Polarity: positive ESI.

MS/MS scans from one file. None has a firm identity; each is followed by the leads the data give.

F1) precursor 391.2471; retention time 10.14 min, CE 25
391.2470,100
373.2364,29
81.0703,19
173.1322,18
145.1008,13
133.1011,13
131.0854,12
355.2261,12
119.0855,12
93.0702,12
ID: Composition C23H35O5+; not identified further. Estimated probability 1.00.
Assigned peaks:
- 391.2470 C23H35O5+ (precursor)
- 355.2261 C23H31O3+ (2 H2O lost)
- 173.1322 C13H17+
- 145.1008 C11H13+
- 133.1011 C10H13+
- 131.0854 C10H11+
- 119.0855 C9H11+
- 93.0702 C7H9+
- 81.0703 C6H9+

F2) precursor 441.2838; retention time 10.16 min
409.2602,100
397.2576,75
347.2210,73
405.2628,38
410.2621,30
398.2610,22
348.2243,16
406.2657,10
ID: Composition C24H41O7+; not identified further. This ion alone may not settle the call. Estimated probability 0.91.
Assigned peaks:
- 405.2628 C24H37O5+ (2 H2O lost)
- 397.2576 C22H37O6+ (C2H4O lost)
- 347.2210 C21H31O4+ (C3H10O3 lost)

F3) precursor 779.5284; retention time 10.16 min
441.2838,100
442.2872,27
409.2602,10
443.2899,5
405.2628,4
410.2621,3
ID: Ion formula probably C44H75O11+. This ion alone may not settle the call. Estimated probability 0.68.
Assigned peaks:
- 441.2838 C24H41O7+

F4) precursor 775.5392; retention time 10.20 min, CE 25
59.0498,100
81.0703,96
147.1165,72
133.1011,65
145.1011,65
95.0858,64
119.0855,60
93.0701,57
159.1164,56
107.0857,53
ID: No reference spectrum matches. No confident formula. By mass alone: 147.1165 C11H15+, 145.1011 C11H13+, 133.1011 C10H13+, 119.0855 C9H11+, 107.0857 C8H11+, 95.0858 C7H11+, 93.0701 C7H9+, 81.0703 C6H9+.

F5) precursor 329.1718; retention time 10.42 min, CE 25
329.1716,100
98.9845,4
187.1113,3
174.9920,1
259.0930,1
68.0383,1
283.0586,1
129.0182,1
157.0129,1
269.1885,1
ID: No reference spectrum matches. Formula candidates: C13H30O7P+ (score 0.31, explains 41%). By mass alone: 157.0129 C6H5O5+, 129.0182 C5H5O4+.

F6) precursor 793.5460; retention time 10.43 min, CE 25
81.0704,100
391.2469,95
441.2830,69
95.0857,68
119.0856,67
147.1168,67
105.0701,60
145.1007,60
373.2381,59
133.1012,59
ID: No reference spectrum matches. No confident formula. By mass alone: 147.1168 C11H15+, 133.1012 C10H13+, 119.0856 C9H11+, 105.0701 C8H9+, 95.0857 C7H11+, 81.0704 C6H9+.

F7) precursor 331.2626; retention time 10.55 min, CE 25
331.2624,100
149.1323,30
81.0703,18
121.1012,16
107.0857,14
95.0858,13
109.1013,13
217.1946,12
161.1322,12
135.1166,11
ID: A weak lead: FA 22:4;O, C22H36O3, [M+H-H2O]+. Estimated probability 0.80.
Assigned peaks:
- 331.2624 C22H35O2+ (precursor)
- 217.1946 C16H25+ (C6H10O2 lost)
- 161.1322 C12H17+ (C10H18O2 lost)
- 149.1323 C11H17+ (C11H18O2 lost)
- 135.1166 C10H15+ (C12H20O2 lost)
- 121.1012 C9H13+
- 109.1013 C8H13+
- 107.0857 C8H11+
- 95.0858 C7H11+
- 81.0703 C6H9+

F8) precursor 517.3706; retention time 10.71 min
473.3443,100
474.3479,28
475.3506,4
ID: Ion formula probably C26H54NaO8+. Estimated probability 0.69.
Assigned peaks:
- 473.3443 C24H50NaO7+ (C2H4O lost)
Ranked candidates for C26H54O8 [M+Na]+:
- Dodecylheptaglycol, CCCCCCCCCCCCOCCOCCOCCOCCOCCOCCOCCO (0.47)
- not listed (0.53)
